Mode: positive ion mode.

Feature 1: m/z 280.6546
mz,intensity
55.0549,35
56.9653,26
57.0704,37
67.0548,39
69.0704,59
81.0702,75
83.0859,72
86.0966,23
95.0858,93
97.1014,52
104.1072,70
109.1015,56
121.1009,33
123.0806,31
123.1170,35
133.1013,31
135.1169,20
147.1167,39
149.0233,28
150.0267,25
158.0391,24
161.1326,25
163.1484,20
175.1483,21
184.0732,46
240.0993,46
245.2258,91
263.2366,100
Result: Fragments with one fitting formula: 69.0704 C5H9+, 67.0548 C5H7+, 57.0704 C4H9+, 55.0549 C4H7+. Retention 1371 s.

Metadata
Organism: Pavona decussata
MS platform: ThermoTM Q-ExactiveTM mass spectrometer
Preparation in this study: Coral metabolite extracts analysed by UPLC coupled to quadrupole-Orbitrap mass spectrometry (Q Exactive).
Study design: Thermal stress bleaching of the coral Pavona decussata was modelled by heating aquarium water from 26 C to 35 C. Metabolite extracts were compared between groups by LC-MS.
Run details: material: coral
Data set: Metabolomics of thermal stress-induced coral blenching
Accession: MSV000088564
